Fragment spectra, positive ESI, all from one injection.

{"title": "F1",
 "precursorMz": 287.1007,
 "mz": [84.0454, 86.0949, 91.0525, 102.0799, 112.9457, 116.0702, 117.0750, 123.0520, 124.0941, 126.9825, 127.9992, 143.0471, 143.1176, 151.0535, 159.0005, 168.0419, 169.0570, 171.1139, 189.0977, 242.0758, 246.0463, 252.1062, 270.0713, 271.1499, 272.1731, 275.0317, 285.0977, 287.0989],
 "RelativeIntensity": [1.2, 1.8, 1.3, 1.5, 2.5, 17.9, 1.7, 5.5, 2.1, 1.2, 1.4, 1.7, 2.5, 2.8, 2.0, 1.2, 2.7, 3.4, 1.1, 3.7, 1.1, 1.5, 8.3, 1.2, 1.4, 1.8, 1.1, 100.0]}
Ion formula probably C13H16N2NaO4+. Observed at 2.5 min.
Ranked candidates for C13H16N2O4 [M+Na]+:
  Phenylacetylglutamine, NC(=O)CCC(NC(=O)Cc1ccccc1)C(=O)O 0.10
  other 0.90

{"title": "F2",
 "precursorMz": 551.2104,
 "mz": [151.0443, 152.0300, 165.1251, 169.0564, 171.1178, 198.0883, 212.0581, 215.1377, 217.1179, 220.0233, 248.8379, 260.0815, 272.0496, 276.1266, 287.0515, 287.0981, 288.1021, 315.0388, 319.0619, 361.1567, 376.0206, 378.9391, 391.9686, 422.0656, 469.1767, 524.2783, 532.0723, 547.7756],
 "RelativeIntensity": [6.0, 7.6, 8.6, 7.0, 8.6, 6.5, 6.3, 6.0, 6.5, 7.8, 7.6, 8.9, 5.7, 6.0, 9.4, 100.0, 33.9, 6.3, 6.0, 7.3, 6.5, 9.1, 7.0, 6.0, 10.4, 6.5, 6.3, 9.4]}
Ion formula C26H32N4NaO8+; adduct and structure open. This scan alone may not settle the call. Observed at 2.5 min.

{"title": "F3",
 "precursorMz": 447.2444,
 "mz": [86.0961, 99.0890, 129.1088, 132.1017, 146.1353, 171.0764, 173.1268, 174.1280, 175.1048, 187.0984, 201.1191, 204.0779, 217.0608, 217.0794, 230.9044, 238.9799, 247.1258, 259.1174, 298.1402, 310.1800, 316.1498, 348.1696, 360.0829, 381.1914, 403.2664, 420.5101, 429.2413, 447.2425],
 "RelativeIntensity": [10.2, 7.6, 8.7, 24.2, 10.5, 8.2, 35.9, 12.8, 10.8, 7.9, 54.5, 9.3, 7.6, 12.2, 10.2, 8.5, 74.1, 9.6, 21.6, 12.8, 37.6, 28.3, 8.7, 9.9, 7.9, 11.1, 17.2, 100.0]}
Small ions: 132.1017 C6H14NO2+, 86.0961 C5H12N+. Observed at 2.5 min.

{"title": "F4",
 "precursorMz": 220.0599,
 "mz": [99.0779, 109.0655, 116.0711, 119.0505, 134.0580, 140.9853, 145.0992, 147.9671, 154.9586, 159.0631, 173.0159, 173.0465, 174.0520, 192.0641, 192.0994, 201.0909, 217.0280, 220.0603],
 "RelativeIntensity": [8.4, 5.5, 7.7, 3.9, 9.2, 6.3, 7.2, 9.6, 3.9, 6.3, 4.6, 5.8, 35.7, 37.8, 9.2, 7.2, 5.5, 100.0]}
Mass differences fit CO to 192.0641, C3H2O3 to 134.0580. Observed at 2.6 min.

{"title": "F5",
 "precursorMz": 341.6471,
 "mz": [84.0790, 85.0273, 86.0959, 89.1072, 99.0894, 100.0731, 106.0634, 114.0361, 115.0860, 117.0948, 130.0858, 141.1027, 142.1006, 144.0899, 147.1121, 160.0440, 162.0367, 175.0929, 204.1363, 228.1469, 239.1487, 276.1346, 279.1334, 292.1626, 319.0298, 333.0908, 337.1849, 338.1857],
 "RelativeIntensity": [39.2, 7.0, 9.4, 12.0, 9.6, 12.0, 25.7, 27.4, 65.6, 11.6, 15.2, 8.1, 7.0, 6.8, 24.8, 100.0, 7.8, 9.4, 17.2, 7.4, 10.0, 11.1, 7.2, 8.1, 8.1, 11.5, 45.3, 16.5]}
Small ions: 130.0858 C6H12NO2+, 115.0860 C5H11N2O+, 89.1072 C4H13N2+, 86.0959 C5H12N+, 85.0273 C4H5O2+. Observed at 2.7 min.

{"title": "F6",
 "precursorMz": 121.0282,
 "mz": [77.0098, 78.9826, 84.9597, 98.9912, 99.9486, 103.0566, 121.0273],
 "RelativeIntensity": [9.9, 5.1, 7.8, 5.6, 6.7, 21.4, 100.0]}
Ion formula probably C7H5O2+. Possibly formed in the source. Observed at 2.8 min.

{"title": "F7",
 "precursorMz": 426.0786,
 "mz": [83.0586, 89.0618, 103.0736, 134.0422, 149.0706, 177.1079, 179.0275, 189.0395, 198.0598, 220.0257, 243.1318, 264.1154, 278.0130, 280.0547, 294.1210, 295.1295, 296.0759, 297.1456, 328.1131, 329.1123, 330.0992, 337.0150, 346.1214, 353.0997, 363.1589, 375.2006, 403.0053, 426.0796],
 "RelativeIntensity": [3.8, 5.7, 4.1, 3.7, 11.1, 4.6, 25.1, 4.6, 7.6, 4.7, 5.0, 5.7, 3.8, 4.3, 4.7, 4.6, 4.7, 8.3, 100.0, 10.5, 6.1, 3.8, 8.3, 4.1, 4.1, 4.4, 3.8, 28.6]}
Ion formula probably C17H20N3O6S2+. Observed at 3.0 min.

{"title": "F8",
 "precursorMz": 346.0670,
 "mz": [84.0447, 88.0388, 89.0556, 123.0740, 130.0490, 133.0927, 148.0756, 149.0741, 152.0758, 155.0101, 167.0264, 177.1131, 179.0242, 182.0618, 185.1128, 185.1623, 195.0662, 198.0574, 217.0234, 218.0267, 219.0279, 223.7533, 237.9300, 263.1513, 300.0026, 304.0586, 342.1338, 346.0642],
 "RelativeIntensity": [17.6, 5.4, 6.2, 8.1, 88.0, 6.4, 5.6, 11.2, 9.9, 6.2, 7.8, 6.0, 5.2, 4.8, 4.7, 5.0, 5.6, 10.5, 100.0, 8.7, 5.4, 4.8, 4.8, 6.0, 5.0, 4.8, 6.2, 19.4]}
Mass differences fit C5H7NO3 to 217.0234. Small ions: 130.0490 C5H8NO3+, 88.0388 C3H6NO2+, 84.0447 C4H6NO+. Commonly read as 84.0447 (glutamate or glutamine fragment), though other structures fit. Observed at 3.2 min.

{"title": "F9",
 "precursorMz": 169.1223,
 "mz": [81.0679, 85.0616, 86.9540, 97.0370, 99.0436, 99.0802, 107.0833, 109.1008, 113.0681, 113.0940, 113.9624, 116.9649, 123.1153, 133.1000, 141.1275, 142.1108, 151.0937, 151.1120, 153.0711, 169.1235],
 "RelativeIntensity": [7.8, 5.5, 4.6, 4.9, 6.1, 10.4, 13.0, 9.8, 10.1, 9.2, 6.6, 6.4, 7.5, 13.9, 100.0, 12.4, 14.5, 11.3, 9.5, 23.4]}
Mass differences fit H2O to 151.1120, CO to 141.1275. Ion formula C10H17O2+; adduct and structure open. This scan alone may not settle the call. Observed at 3.3 min.
Ranked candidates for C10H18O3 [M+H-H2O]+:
  5-Oxodecanoic acid, CCCCCC(=O)CCCC(=O)O 0.12
  other 0.88

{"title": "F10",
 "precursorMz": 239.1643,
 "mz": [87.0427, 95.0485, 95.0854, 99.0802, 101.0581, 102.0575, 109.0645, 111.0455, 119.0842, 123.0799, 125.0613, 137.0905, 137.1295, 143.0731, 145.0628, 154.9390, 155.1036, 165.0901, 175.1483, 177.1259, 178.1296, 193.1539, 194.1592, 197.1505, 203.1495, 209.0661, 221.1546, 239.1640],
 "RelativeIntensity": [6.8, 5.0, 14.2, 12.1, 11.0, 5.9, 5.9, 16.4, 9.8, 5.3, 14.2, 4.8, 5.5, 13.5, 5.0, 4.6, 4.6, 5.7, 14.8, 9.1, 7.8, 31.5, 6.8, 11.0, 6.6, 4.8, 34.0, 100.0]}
Mass differences fit CH2O2 + H2O to 175.1483. Fragments: 177.1259 C12H17O+, 175.1483 C13H19+, 119.0842 C9H11+, 109.0645 C7H9O+, 99.0802 C6H11O+, 95.0854 C7H11+. Ion formula C14H23O3+; adduct and structure open. Observed at 3.6 min.

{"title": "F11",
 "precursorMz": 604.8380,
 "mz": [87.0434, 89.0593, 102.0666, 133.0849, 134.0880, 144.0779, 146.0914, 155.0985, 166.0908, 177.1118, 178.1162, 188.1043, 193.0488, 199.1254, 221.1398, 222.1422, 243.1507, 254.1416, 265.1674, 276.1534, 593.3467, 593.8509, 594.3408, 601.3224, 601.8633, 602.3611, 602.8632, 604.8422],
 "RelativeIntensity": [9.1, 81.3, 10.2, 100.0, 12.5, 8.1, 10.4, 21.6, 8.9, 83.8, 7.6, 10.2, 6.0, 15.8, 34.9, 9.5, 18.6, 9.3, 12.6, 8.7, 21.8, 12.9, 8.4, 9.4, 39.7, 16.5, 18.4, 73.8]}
Small ions: 146.0914 C5H12N3O2+, 89.0593 C4H9O2+, 87.0434 C4H7O2+. Commonly read as 89.0593 (polyethylene glycol unit), though other structures fit. Observed at 3.8 min.

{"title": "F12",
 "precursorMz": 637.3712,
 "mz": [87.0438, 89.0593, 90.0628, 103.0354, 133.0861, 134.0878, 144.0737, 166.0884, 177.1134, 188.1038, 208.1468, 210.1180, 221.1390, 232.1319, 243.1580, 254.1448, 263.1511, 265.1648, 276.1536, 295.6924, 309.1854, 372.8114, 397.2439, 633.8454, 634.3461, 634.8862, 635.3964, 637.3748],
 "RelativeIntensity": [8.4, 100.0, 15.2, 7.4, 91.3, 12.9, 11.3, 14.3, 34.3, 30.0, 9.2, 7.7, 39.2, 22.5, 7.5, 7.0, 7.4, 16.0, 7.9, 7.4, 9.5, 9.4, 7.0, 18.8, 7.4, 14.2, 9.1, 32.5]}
Small ions: 89.0593 C4H9O2+, 87.0438 C4H7O2+. Commonly read as 89.0593 (polyethylene glycol unit), though other structures fit. Observed at 3.8 min.

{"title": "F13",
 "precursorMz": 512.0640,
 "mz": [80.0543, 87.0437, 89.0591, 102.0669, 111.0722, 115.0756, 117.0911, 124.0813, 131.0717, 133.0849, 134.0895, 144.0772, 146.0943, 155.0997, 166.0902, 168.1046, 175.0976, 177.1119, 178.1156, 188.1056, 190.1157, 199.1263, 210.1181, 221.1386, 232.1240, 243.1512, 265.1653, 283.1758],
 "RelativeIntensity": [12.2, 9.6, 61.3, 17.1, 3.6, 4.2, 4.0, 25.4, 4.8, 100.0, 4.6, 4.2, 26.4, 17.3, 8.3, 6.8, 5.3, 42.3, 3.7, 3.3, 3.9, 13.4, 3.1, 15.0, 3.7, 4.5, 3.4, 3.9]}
Small ions: 89.0591 C4H9O2+, 87.0437 C4H7O2+. Commonly read as 89.0591 (polyethylene glycol unit), though other structures fit. Observed at 4.2 min.

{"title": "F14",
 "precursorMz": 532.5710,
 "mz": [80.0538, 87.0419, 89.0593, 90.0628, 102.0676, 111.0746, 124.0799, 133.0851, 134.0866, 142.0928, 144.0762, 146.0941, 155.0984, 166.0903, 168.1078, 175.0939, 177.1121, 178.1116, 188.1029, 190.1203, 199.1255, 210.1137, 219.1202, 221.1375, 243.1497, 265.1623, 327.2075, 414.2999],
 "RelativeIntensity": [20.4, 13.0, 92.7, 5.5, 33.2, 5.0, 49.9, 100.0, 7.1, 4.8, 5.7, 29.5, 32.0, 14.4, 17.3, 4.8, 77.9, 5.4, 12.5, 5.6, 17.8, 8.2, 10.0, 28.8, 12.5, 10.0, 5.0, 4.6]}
Small ions: 144.0762 C5H10N3O2+, 89.0593 C4H9O2+. Commonly read as 89.0593 (polyethylene glycol unit), though other structures fit. Observed at 4.2 min.

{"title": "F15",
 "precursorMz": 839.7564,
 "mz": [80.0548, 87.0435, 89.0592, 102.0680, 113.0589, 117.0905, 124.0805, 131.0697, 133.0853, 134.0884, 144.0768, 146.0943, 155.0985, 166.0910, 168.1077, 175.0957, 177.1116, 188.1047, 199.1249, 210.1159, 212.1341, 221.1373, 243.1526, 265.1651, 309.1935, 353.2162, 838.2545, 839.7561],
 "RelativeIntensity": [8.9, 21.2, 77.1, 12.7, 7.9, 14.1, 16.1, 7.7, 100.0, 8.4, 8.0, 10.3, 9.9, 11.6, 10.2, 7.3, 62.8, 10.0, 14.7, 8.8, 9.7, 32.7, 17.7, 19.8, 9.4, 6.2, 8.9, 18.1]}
Small ions: 131.0697 C6H11O3+, 117.0905 C6H13O2+, 89.0592 C4H9O2+, 87.0435 C4H7O2+. Commonly read as 89.0592 (polyethylene glycol unit), though other structures fit. Observed at 4.5 min.

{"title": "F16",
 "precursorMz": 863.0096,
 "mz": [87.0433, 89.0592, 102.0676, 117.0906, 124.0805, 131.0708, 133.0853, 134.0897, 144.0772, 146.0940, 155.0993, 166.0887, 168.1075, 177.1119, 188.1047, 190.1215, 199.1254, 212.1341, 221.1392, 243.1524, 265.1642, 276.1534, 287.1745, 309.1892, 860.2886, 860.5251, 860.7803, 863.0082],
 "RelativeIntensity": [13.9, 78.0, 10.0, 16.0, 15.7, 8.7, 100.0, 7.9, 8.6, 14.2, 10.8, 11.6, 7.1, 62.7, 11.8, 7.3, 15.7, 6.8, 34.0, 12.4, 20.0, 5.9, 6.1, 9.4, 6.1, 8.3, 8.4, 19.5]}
Small ions: 117.0906 C6H13O2+, 89.0592 C4H9O2+, 87.0433 C4H7O2+. Commonly read as 89.0592 (polyethylene glycol unit), though other structures fit. Observed at 4.5 min.

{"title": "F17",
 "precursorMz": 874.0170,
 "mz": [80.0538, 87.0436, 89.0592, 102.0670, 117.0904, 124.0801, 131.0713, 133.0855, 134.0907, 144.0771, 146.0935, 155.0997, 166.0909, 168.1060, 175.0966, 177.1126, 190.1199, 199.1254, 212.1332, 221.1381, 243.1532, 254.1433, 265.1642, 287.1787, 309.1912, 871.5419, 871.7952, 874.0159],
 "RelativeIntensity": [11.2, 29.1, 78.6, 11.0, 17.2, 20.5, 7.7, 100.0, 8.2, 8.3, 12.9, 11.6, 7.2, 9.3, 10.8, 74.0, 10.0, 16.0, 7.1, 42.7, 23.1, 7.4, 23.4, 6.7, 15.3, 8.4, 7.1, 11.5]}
Small ions: 89.0592 C4H9O2+, 87.0436 C4H7O2+. Commonly read as 89.0592 (polyethylene glycol unit), though other structures fit. Observed at 4.5 min.

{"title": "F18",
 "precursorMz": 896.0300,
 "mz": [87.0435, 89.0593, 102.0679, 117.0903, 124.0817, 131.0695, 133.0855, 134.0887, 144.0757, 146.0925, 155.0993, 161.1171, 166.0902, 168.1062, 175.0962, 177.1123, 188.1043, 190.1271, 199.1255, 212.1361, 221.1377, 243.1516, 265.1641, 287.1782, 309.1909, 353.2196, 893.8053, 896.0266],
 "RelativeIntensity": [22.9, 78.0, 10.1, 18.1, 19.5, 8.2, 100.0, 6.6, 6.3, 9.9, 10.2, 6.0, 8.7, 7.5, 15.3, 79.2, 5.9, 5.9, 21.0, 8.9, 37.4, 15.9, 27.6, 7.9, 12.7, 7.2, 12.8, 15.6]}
Small ions: 161.1171 C8H17O3+, 144.0757 C5H10N3O2+, 89.0593 C4H9O2+, 87.0435 C4H7O2+. Commonly read as 89.0593 (polyethylene glycol unit), though other structures fit. Observed at 4.5 min.

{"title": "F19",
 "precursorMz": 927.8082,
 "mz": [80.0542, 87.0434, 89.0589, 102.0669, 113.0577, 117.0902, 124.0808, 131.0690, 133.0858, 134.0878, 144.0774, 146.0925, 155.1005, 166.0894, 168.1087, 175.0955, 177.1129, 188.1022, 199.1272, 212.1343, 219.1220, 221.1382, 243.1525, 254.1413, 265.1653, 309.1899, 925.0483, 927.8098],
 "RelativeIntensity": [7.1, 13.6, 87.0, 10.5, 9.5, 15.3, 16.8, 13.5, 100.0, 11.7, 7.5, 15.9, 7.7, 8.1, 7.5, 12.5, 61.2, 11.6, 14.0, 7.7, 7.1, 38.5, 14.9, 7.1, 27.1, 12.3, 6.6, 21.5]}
Small ions: 89.0589 C4H9O2+, 87.0434 C4H7O2+. Commonly read as 89.0589 (polyethylene glycol unit), though other structures fit. Observed at 4.5 min.

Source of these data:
Sample origin: Homo sapiens
MS platform: maXis
Study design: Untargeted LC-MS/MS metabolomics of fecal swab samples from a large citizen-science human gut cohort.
Clinical group: unhealthy (not otherwise specified)
Material: feces
Extract: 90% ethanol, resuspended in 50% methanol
Dataset: AmericanGut3K dataset
Keywords: Fecal
MassIVE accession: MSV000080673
